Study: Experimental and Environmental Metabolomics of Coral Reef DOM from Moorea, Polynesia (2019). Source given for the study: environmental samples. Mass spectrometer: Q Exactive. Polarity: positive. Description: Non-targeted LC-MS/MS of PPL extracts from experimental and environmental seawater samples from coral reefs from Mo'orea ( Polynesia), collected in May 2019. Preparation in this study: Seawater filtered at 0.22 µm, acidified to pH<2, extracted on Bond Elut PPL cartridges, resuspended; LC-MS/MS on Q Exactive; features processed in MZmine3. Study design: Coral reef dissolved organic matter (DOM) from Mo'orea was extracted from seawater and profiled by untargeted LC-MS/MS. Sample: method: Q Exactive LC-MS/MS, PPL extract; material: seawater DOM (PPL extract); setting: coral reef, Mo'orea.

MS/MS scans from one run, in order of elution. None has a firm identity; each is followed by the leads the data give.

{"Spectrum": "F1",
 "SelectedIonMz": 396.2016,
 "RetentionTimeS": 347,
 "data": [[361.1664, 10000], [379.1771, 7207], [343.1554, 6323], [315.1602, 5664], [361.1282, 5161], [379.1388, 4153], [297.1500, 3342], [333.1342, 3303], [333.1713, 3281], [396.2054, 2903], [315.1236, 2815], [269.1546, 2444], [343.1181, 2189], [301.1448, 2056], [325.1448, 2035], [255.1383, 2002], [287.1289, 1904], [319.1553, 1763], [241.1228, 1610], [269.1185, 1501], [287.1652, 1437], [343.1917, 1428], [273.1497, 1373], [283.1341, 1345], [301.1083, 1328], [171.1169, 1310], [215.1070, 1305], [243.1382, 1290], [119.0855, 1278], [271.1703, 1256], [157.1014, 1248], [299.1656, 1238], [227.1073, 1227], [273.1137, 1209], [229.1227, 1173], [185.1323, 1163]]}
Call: Likely formula C20H26O7 ([M+NH4]+, ion C20H30NO7+).

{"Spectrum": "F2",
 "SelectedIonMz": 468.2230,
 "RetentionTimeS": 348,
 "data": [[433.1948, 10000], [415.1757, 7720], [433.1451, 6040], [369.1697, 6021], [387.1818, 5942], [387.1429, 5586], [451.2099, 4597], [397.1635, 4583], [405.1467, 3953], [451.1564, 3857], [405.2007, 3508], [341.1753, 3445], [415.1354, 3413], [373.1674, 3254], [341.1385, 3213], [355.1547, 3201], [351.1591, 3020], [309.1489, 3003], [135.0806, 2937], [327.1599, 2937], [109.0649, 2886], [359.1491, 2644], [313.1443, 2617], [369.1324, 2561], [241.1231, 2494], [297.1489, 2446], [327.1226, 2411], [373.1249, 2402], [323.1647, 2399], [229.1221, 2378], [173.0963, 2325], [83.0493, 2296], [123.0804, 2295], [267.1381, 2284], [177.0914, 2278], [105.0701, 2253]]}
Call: The ion is C23H34NO9+.
Peak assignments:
83.0493 = C5H7O+
105.0701 = C8H9+
109.0649 = C7H9O+
123.0804 = C8H11O+
135.0806 = C9H11O+
173.0963 = C12H13O+
177.0914 = C11H13O2+
229.1221 = C15H17O2+
241.1231 = C16H17O2+
309.1489 = C20H21O3+
323.1647 = C21H23O3+
327.1599 = C20H23O4+
341.1385 = C20H21O5+
341.1753 = C21H25O4+
351.1591 = C22H23O4+
355.1547 = C21H23O5+
359.1491 = C20H23O6+
369.1697 = C22H25O5+
405.2007 = C18H31NO9+•
415.1757 = C23H27O7+

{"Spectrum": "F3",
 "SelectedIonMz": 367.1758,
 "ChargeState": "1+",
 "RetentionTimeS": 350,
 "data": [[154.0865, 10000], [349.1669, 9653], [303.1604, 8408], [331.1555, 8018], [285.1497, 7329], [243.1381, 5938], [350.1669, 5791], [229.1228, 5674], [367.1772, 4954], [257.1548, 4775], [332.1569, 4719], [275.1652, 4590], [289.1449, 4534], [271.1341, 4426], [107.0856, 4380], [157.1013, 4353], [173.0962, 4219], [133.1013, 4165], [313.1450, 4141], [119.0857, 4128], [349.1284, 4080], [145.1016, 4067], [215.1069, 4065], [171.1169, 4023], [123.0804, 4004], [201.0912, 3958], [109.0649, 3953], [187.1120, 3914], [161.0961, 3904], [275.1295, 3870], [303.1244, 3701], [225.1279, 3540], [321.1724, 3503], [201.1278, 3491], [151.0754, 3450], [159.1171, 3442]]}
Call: Likely formula C19H26O7 ([M+H]+, ion C19H27O7+).
Peak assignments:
107.0856 = C8H11+
109.0649 = C7H9O+
119.0857 = C9H11+
123.0804 = C8H11O+
133.1013 = C10H13+
145.1016 = C11H13+
151.0754 = C9H11O2+
157.1013 = C12H13+
159.1171 = C12H15+
161.0961 = C11H13O+
171.1169 = C13H15+
173.0962 = C12H13O+
187.1120 = C13H15O+
201.0912 = C13H13O2+
201.1278 = C14H17O+
215.1069 = C14H15O2+
225.1279 = C16H17O+
229.1228 = C15H17O2+
243.1381 = C16H19O2+
275.1652 = C17H23O3+
285.1497 = C18H21O3+
367.1772 = C19H27O7+ (precursor)

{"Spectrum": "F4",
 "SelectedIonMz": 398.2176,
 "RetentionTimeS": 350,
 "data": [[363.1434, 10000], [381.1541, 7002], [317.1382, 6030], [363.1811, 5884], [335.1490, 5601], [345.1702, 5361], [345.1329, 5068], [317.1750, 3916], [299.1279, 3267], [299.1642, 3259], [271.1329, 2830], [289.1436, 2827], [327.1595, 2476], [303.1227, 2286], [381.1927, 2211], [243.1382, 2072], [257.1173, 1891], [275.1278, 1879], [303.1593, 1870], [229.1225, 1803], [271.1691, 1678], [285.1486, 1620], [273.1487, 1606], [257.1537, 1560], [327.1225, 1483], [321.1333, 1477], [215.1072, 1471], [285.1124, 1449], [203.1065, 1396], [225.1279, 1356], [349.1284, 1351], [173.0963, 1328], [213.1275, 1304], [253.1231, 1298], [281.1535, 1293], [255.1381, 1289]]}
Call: Likely formula C20H28O7 ([M+NH4]+, ion C20H32NO7+).
Peak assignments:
173.0963 = C12H13O+
203.1065 = C13H15O2+
213.1275 = C15H17O+
215.1072 = C14H15O2+
253.1231 = C17H17O2+
255.1381 = C17H19O2+
257.1537 = C17H21O2+
271.1329 = C17H19O3+
271.1691 = C18H23O2+
273.1487 = C17H21O3+
281.1535 = C19H21O2+
285.1124 = C17H17O4+
285.1486 = C18H21O3+
289.1436 = C17H21O4+
299.1279 = C18H19O4+
299.1642 = C19H23O3+
303.1227 = C17H19O5+
303.1593 = C18H23O4+
317.1382 = C18H21O5+
317.1750 = C19H25O4+
321.1333 = C17H21O6+
327.1595 = C20H23O4+
335.1490 = C18H23O6+
345.1702 = C20H25O5+
363.1811 = C20H27O6+

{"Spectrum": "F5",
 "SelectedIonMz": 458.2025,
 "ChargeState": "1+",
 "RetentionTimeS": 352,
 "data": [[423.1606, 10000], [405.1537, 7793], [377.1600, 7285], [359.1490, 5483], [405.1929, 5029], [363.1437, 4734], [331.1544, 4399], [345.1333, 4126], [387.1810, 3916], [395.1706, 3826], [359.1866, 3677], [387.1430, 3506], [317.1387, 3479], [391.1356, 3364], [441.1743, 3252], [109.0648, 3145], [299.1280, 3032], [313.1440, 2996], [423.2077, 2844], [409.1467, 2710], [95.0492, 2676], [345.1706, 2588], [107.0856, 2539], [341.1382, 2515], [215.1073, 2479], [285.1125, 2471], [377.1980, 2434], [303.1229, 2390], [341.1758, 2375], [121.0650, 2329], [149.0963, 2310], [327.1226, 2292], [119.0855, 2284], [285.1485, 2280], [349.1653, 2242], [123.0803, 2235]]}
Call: Likely formula C21H28O10 ([M+NH4]+, ion C21H32NO10+).
Peak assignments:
95.0492 = C6H7O+
107.0856 = C8H11+
109.0648 = C7H9O+
119.0855 = C9H11+
121.0650 = C8H9O+
123.0803 = C8H11O+
149.0963 = C10H13O+
215.1073 = C14H15O2+
285.1485 = C18H21O3+
299.1280 = C18H19O4+
313.1440 = C19H21O4+
317.1387 = C18H21O5+
327.1226 = C19H19O5+
331.1544 = C19H23O5+
341.1382 = C20H21O5+
345.1333 = C19H21O6+
345.1706 = C20H25O5+
349.1653 = C19H25O6+
359.1490 = C20H23O6+
363.1437 = C19H23O7+
377.1600 = C20H25O7+
387.1430 = C21H23O7+
395.1706 = C20H27O8+
405.1537 = C21H25O8+

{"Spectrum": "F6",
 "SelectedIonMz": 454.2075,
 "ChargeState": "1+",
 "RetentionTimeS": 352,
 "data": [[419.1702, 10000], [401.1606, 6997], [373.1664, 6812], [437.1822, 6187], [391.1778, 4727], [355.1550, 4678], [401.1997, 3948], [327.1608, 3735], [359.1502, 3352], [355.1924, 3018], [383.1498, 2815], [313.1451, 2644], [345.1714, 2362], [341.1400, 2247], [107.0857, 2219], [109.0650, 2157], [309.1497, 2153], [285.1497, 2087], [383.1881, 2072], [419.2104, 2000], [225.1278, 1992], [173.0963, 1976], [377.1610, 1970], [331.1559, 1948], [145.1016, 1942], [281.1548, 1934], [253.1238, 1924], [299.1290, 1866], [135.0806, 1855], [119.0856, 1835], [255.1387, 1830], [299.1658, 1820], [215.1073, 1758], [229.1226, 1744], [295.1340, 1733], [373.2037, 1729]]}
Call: Likely formula C22H28O9 ([M+NH4]+, ion C22H32NO9+). Likely class: Prenol lipids.
Peak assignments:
107.0857 = C8H11+
109.0650 = C7H9O+
119.0856 = C9H11+
135.0806 = C9H11O+
145.1016 = C11H13+
173.0963 = C12H13O+
215.1073 = C14H15O2+
225.1278 = C16H17O+
229.1226 = C15H17O2+
255.1387 = C17H19O2+
285.1497 = C18H21O3+
295.1340 = C19H19O3+
309.1497 = C20H21O3+
355.1550 = C21H23O5+
359.1502 = C20H23O6+
383.1498 = C22H23O6+
401.1606 = C22H25O7+
419.1702 = C22H27O8+
437.1822 = C22H29O9+

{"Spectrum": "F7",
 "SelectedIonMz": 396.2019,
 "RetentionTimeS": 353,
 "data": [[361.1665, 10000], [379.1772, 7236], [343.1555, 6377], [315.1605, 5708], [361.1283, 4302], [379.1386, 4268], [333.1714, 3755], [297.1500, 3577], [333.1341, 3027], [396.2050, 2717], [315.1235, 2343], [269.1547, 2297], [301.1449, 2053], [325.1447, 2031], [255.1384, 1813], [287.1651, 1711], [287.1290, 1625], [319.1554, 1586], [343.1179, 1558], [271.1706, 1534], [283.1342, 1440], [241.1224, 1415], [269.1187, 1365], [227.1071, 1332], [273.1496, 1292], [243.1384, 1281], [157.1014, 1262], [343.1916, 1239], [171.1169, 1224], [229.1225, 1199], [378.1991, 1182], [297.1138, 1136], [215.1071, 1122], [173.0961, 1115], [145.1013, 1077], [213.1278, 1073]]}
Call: Likely formula C20H26O7 ([M+NH4]+, ion C20H30NO7+).

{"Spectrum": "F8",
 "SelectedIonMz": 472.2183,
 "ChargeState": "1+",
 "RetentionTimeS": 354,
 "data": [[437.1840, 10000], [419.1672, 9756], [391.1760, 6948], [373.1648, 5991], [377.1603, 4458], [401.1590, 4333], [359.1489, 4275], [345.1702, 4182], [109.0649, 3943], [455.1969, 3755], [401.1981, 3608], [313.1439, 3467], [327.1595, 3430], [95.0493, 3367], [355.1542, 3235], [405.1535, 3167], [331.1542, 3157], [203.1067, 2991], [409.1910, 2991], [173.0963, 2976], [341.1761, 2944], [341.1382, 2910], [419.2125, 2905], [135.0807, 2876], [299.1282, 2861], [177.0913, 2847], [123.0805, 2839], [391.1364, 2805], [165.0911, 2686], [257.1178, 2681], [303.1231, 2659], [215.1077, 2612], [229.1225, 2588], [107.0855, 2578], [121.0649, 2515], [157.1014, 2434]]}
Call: Likely formula C22H30O10 ([M+NH4]+, ion C22H34NO10+).
Peak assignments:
95.0493 = C6H7O+
107.0855 = C8H11+
109.0649 = C7H9O+
121.0649 = C8H9O+
123.0805 = C8H11O+
135.0807 = C9H11O+
157.1014 = C12H13+
165.0911 = C10H13O2+
173.0963 = C12H13O+
177.0913 = C11H13O2+
203.1067 = C13H15O2+
215.1077 = C14H15O2+
229.1225 = C15H17O2+
257.1178 = C16H17O3+
313.1439 = C19H21O4+
327.1595 = C20H23O4+
331.1542 = C19H23O5+
341.1382 = C20H21O5+
345.1702 = C20H25O5+
355.1542 = C21H23O5+
359.1489 = C20H23O6+
373.1648 = C21H25O6+
377.1603 = C20H25O7+
391.1760 = C21H27O7+
401.1590 = C22H25O7+

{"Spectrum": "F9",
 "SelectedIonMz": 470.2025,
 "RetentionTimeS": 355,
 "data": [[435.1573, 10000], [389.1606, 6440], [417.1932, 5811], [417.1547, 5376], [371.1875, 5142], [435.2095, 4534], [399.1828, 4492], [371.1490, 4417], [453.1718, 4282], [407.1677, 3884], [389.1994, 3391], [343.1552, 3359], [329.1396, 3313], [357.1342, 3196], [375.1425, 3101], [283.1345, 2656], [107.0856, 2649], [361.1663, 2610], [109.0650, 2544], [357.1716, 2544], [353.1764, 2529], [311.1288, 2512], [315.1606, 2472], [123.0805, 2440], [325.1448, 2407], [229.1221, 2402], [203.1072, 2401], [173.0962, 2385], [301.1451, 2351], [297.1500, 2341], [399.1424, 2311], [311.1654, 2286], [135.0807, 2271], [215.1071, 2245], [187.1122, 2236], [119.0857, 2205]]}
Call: Likely formula C22H28O10 ([M+NH4]+, ion C22H32NO10+).

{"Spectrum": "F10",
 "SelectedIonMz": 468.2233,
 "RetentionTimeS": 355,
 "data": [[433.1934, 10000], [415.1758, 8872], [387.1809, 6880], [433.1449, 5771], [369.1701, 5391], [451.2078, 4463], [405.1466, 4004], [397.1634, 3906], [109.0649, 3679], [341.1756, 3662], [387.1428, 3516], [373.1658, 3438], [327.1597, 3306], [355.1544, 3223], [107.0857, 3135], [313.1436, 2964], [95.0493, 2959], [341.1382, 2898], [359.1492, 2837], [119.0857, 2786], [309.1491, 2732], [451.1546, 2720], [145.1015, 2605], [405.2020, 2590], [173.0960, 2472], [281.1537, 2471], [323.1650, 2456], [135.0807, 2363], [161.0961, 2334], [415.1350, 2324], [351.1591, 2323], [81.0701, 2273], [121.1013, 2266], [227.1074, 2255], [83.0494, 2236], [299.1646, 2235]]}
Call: Likely formula C23H30O9 ([M+NH4]+, ion C23H34NO9+).
Peak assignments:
81.0701 = C6H9+
83.0494 = C5H7O+
95.0493 = C6H7O+
107.0857 = C8H11+
109.0649 = C7H9O+
119.0857 = C9H11+
121.1013 = C9H13+
135.0807 = C9H11O+
145.1015 = C11H13+
161.0961 = C11H13O+
173.0960 = C12H13O+
227.1074 = C15H15O2+
299.1646 = C19H23O3+
309.1491 = C20H21O3+
323.1650 = C21H23O3+
327.1597 = C20H23O4+
341.1382 = C20H21O5+
341.1756 = C21H25O4+
351.1591 = C22H23O4+
355.1544 = C21H23O5+
359.1492 = C20H23O6+
369.1701 = C22H25O5+
373.1658 = C21H25O6+
387.1809 = C22H27O6+
415.1758 = C23H27O7+

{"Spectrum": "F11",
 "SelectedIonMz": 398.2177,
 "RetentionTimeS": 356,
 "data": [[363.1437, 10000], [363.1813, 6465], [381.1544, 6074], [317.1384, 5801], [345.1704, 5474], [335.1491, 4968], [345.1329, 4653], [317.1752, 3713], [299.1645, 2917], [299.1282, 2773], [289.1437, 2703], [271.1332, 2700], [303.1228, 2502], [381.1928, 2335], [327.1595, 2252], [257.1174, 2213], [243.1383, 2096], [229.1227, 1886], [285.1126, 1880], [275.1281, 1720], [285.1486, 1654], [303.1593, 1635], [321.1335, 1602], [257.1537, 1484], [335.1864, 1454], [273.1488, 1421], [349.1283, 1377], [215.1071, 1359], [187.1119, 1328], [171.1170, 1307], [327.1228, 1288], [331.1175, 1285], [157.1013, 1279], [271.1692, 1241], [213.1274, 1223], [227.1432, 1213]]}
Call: Likely formula C20H28O7 ([M+NH4]+, ion C20H32NO7+).
Peak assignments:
157.1013 = C12H13+
171.1170 = C13H15+
187.1119 = C13H15O+
213.1274 = C15H17O+
215.1071 = C14H15O2+
257.1537 = C17H21O2+
271.1332 = C17H19O3+
271.1692 = C18H23O2+
273.1488 = C17H21O3+
285.1126 = C17H17O4+
285.1486 = C18H21O3+
289.1437 = C17H21O4+
299.1282 = C18H19O4+
299.1645 = C19H23O3+
303.1228 = C17H19O5+
303.1593 = C18H23O4+
317.1384 = C18H21O5+
317.1752 = C19H25O4+
321.1335 = C17H21O6+
327.1595 = C20H23O4+
335.1491 = C18H23O6+
335.1864 = C19H27O5+
345.1704 = C20H25O5+
363.1813 = C20H27O6+

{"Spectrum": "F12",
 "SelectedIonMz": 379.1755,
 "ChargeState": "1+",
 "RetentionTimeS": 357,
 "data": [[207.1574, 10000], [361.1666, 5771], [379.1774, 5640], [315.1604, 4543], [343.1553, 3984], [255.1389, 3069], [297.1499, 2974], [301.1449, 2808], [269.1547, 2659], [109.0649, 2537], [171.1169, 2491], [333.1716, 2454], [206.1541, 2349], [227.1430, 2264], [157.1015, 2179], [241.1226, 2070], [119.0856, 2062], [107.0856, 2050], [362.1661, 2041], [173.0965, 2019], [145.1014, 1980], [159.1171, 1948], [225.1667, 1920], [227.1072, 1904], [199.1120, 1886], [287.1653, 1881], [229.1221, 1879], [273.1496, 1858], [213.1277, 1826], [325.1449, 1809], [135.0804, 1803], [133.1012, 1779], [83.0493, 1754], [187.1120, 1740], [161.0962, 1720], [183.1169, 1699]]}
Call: Likely formula C20H26O7 ([M+H]+, ion C20H27O7+).
Peak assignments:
83.0493 = C5H7O+
107.0856 = C8H11+
109.0649 = C7H9O+
119.0856 = C9H11+
133.1012 = C10H13+
135.0804 = C9H11O+
145.1014 = C11H13+
157.1015 = C12H13+
159.1171 = C12H15+
161.0962 = C11H13O+
171.1169 = C13H15+
173.0965 = C12H13O+
183.1169 = C14H15+
187.1120 = C13H15O+
199.1120 = C14H15O+
213.1277 = C15H17O+
227.1072 = C15H15O2+
227.1430 = C16H19O+
229.1221 = C15H17O2+
241.1226 = C16H17O2+
255.1389 = C17H19O2+
269.1547 = C18H21O2+
273.1496 = C17H21O3+
287.1653 = C18H23O3+
343.1553 = C20H23O5+
379.1774 = C20H27O7+ (precursor)

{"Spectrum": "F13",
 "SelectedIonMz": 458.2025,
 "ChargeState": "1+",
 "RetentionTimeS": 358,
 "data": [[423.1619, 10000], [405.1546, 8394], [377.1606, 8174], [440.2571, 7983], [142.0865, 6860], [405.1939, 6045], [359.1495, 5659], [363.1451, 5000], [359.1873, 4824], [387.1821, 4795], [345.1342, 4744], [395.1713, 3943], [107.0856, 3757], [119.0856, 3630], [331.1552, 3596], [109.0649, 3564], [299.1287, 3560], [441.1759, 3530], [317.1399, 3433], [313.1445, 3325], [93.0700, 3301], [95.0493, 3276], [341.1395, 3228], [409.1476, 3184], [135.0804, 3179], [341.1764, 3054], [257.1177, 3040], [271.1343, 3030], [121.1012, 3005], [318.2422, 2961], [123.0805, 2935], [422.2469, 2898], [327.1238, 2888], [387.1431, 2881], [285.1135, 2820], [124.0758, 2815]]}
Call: The ion is C21H32NO10+.
Peak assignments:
93.0700 = C7H9+
95.0493 = C6H7O+
107.0856 = C8H11+
109.0649 = C7H9O+
119.0856 = C9H11+
121.1012 = C9H13+
123.0805 = C8H11O+
135.0804 = C9H11O+
299.1287 = C18H19O4+
313.1445 = C19H21O4+
327.1238 = C19H19O5+
331.1552 = C19H23O5+
341.1395 = C20H21O5+
345.1342 = C19H21O6+
359.1495 = C20H23O6+
363.1451 = C19H23O7+
377.1606 = C20H25O7+
387.1431 = C21H23O7+
395.1713 = C20H27O8+
405.1546 = C21H25O8+
441.1759 = C21H29O10+

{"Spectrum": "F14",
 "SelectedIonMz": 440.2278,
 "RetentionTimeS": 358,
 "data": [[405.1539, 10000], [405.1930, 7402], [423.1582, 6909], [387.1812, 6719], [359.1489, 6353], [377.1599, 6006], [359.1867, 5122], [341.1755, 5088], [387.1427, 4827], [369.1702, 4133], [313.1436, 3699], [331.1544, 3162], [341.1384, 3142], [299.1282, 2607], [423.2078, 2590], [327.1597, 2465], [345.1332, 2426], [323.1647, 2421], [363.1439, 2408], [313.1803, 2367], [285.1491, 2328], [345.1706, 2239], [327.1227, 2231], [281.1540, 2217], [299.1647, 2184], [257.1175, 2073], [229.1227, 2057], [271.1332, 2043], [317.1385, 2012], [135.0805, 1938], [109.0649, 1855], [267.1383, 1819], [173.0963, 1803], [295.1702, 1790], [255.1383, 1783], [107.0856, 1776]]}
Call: Likely formula C22H30O8 ([M+NH4]+, ion C22H34NO8+).
Peak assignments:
107.0856 = C8H11+
109.0649 = C7H9O+
135.0805 = C9H11O+
173.0963 = C12H13O+
229.1227 = C15H17O2+
281.1540 = C19H21O2+
295.1702 = C20H23O2+
299.1647 = C19H23O3+
313.1436 = C19H21O4+
313.1803 = C20H25O3+
323.1647 = C21H23O3+
327.1227 = C19H19O5+
327.1597 = C20H23O4+
331.1544 = C19H23O5+
341.1384 = C20H21O5+
341.1755 = C21H25O4+
345.1332 = C19H21O6+
345.1706 = C20H25O5+
359.1489 = C20H23O6+
363.1439 = C19H23O7+
369.1702 = C22H25O5+
377.1599 = C20H25O7+
387.1812 = C22H27O6+

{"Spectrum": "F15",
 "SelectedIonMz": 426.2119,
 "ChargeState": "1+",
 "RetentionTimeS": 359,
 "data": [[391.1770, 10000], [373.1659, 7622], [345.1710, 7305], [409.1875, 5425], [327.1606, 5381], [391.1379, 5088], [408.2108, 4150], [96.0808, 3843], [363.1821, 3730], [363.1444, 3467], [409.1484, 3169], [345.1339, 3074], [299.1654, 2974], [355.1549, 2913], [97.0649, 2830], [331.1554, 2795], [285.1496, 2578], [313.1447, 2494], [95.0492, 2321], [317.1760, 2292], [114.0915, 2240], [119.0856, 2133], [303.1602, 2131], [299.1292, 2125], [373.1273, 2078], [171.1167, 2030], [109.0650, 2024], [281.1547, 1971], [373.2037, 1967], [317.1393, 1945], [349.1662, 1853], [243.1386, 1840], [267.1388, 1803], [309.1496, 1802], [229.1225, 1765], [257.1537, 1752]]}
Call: The ion is C21H32NO8+.
